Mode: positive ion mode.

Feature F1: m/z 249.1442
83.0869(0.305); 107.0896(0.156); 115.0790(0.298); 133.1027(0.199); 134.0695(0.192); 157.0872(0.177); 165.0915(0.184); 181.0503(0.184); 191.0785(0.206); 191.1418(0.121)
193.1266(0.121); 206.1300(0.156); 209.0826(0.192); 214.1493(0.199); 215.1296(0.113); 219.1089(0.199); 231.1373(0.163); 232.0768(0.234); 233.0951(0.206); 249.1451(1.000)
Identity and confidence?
Ion formula probably C13H22NaO3+. This ion alone may not settle the call. Eluted at 3.6 min.

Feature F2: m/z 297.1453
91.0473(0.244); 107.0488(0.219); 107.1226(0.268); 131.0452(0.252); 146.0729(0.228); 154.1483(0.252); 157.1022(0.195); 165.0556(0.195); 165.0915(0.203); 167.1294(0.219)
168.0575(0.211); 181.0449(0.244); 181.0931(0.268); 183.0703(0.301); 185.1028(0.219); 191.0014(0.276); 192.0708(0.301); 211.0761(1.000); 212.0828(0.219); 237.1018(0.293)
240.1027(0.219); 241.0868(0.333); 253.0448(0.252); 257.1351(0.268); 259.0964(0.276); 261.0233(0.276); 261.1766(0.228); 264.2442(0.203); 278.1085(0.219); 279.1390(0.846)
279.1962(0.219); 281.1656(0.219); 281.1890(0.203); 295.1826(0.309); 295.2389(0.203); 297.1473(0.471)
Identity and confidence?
Ion formula probably C19H21O3+. A better scan would help confirm this. Some main peaks are unassigned, so the spectrum may be mixed. Eluted at 3.4 min.

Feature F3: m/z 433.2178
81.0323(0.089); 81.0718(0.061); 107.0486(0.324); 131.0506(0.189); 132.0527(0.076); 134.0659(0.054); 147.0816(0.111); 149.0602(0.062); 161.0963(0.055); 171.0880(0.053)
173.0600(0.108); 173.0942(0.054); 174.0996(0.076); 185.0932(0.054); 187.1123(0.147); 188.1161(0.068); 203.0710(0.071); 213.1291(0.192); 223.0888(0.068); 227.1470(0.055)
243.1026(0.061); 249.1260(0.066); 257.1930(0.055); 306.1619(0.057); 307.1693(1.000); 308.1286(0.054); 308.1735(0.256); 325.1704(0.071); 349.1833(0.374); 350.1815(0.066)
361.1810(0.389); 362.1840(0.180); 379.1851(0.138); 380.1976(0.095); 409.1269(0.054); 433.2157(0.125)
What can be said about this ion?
Precursor loses 3 H2O to 379.1851. Ion C24H33O7+, likely [M+H]+ of C24H32O7; structure open. A better scan would help confirm this. Confidence 0.88. Eluted at 3.6 min.

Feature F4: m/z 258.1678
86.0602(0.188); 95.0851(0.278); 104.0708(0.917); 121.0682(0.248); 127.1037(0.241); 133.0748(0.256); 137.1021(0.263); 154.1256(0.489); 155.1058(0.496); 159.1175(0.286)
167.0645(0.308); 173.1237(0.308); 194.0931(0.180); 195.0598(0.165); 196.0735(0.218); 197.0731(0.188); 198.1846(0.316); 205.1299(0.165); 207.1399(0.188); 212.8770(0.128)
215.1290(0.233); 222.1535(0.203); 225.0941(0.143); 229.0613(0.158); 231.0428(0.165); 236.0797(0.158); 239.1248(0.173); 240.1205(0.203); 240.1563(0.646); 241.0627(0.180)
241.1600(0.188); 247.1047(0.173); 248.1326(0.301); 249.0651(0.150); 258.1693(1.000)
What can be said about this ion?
Precursor loses H2O to 240.1563. Ion formula probably C13H24NO4+. A better scan would help confirm this. Eluted at 3.5 min.

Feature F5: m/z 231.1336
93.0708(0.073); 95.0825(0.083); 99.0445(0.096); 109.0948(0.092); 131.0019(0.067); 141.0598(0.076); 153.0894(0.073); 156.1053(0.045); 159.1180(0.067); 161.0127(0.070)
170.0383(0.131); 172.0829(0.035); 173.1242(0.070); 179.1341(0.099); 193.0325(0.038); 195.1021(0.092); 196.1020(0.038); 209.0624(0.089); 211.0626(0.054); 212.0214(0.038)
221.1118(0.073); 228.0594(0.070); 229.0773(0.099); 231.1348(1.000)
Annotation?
Composition C13H20NaO2+; not identified further. This ion alone may not settle the call. Eluted at 3.6 min.

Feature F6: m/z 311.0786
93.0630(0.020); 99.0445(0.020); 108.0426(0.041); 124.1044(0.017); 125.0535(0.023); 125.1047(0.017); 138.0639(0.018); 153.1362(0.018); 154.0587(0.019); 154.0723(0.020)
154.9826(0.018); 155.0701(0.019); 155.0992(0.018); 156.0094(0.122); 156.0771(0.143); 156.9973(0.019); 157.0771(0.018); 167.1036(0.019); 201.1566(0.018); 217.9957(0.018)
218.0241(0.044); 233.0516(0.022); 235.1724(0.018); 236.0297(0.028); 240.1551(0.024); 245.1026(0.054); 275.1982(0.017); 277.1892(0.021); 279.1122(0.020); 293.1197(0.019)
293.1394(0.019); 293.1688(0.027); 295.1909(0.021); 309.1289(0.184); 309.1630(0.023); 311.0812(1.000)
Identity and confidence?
Fragment formulas: 279.1122 C12H15N4O4+, 245.1026 C12H13N4O2+, 233.0516 C10H9N4OS+, 218.0241 C6H8N3O4S+, 156.0771 C6H10N3O2+, 99.0445 C5H7O2+. Ion formula probably C12H15N4O4S+. Class: Benzene and substituted derivatives. Confidence 0.90. Eluted at 3.4 min.

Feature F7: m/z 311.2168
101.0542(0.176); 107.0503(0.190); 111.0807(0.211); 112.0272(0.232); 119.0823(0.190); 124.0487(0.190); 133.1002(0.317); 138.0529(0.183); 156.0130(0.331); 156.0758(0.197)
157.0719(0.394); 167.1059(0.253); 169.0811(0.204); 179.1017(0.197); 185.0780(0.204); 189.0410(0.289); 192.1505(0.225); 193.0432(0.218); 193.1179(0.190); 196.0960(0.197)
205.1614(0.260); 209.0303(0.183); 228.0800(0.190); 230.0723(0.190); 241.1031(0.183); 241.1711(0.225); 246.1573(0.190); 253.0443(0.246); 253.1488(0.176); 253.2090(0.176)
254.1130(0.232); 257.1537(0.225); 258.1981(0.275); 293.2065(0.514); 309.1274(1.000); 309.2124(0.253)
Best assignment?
Precursor loses H2O to 293.2065. Eluted at 3.4 min.

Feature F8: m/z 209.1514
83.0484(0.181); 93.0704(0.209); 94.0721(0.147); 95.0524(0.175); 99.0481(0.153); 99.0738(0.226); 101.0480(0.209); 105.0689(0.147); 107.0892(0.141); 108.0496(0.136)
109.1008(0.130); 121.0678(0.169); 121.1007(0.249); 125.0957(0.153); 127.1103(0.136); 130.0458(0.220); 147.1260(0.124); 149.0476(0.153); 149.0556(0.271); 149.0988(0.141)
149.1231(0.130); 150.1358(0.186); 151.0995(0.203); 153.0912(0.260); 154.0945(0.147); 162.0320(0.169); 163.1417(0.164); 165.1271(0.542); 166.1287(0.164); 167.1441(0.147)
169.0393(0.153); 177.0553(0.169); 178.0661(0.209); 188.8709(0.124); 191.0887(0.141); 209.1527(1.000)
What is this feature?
Ion formula probably C13H21O2+. Some main peaks are unassigned, so the spectrum may be mixed. Eluted at 3.5 min.

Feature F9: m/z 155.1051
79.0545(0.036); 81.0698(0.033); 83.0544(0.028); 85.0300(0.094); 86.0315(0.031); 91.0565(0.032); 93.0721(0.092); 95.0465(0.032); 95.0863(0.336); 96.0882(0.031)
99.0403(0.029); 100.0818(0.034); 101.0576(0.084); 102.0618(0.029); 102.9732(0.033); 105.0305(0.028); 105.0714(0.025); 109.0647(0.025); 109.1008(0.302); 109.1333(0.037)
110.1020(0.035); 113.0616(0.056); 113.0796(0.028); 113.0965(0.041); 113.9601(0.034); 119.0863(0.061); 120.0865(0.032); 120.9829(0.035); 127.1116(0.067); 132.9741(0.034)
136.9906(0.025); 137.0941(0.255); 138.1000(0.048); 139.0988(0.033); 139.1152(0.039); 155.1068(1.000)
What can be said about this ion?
Precursor loses H2O to 137.0941, CO to 127.1116, CH2O2 to 109.1008. Ion C9H15O2+, likely [M+H]+ of C9H14O2; structure open. A better scan would help confirm this. Confidence 0.86. Eluted at 3.5 min.
Ranked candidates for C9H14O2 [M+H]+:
- 5-pent-1-enyloxolan-2-one, CCCC=CC1CCC(=O)O1 (13%)
- 5-(3-methylbut-1-enyl)oxolan-2-one, CC(C)C=CC1CCC(=O)O1 (4%)
- something else (83%)

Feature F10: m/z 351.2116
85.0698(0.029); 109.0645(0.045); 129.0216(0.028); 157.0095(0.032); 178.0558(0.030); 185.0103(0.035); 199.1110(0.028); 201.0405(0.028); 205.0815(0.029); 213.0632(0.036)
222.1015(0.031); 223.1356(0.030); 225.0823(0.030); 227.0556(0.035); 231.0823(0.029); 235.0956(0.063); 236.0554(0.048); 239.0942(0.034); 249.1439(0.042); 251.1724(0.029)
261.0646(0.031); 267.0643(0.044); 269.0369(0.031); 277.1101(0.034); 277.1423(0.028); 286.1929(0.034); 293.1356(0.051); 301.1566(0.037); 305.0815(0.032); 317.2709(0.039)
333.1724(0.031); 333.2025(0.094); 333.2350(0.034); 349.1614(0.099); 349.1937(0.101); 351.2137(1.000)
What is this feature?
Precursor loses H2O to 333.2025. Ion formula probably C18H32NaO5+. The call may need more than this one scan. Eluted at 3.4 min.

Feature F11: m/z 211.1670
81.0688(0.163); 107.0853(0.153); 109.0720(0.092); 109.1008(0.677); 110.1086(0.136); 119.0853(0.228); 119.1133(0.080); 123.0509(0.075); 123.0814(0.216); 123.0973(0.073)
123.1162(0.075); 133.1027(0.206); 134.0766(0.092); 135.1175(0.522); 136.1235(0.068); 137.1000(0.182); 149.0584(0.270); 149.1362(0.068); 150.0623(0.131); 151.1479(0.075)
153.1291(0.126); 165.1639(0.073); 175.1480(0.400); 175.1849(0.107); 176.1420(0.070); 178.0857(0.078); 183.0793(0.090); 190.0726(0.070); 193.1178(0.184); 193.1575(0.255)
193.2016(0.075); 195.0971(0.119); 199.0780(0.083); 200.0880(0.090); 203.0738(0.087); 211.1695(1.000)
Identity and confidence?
Precursor loses H2O to 193.1575, C2H4O2 to 151.1479. Assigned ions: 193.1575 C13H21O+, 175.1480 C13H19+, 135.1175 C10H15+, 109.1008 C8H13+. Ion C13H23O2+, likely [M+H]+ of C13H22O2; structure open. Confidence 0.89. Eluted at 3.6 min.

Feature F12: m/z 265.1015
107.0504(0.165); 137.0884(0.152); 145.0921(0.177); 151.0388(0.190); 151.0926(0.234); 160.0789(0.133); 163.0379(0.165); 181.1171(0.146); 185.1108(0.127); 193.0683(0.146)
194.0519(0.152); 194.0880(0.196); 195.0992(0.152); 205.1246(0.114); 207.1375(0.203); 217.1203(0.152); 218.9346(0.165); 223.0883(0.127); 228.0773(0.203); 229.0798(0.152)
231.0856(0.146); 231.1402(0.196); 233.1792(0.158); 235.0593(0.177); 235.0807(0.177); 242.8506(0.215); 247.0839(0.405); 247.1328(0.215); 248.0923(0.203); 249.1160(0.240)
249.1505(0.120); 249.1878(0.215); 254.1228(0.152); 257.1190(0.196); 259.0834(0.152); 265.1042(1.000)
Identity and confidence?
Precursor loses 2 H2O to 229.0798. Ion formula probably C12H18NaO5+. This ion alone may not settle the call. Some main peaks are unassigned, so the spectrum may be mixed. Eluted at 3.5 min.

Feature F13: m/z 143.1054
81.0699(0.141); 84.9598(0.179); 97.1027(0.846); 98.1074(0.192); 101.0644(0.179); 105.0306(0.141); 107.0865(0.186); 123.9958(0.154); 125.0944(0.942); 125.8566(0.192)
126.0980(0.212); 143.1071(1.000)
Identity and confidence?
Precursor loses H2O to 125.0944. Ion C8H15O2+, likely [M+H]+ of C8H14O2; structure open. Class: Lactones. A better scan would help confirm this. Confidence 0.86. Eluted at 3.4 min.
Ranked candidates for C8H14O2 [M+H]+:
- CCCC1CCCC(=O)O1 (31%)
- gamma-Octanolactone, CCCCC1CCC(=O)O1 (10%)
- something else (59%)

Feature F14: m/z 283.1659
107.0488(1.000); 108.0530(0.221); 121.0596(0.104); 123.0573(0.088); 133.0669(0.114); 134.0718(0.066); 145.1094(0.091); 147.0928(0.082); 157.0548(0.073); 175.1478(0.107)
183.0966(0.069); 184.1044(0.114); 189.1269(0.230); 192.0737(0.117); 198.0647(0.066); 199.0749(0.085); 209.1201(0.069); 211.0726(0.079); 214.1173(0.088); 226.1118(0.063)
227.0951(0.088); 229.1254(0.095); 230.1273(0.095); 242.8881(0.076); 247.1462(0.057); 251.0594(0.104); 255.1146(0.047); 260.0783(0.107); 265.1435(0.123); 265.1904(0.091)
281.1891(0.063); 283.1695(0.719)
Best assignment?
Ion C19H23O2+, likely [M+H]+ of C19H22O2; structure open. A better scan would help confirm this. Confidence 0.71. Eluted at 3.6 min.

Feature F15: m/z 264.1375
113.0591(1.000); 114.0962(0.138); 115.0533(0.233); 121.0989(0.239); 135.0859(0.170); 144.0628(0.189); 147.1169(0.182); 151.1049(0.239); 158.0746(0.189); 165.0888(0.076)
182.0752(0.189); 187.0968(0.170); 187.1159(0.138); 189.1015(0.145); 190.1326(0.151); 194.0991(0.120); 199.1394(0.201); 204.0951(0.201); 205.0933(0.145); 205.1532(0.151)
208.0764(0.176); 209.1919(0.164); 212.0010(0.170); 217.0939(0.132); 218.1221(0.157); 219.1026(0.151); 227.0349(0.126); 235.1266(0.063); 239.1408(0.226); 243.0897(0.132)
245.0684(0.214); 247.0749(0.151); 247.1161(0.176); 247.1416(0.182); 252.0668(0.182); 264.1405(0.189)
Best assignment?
Precursor loses C4H8 to 208.0764. Ion formula probably C16H19NNaO+. This ion alone may not settle the call. Some main peaks are unassigned, so the spectrum may be mixed. Eluted at 3.5 min.

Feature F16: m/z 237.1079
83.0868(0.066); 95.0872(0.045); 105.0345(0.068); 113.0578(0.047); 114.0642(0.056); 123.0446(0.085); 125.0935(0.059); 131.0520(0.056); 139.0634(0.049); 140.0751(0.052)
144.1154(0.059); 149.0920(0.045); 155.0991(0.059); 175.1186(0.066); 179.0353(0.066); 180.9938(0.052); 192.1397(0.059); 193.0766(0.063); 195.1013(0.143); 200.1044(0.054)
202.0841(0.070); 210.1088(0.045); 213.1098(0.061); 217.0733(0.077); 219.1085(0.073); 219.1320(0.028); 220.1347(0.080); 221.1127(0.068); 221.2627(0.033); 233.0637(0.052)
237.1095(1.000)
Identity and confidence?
Ion formula probably C11H18NaO4+. This ion alone may not settle the call. Eluted at 3.5 min.

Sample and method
Acquired on: maXis
Study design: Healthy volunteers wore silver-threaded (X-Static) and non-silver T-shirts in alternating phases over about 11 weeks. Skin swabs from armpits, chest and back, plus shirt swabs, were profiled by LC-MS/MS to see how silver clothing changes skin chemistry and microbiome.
This injection: run type: blank; method: reverse phase C18, positive ESI, Maxis Impact II
Title: Lululemon clothes study
Repository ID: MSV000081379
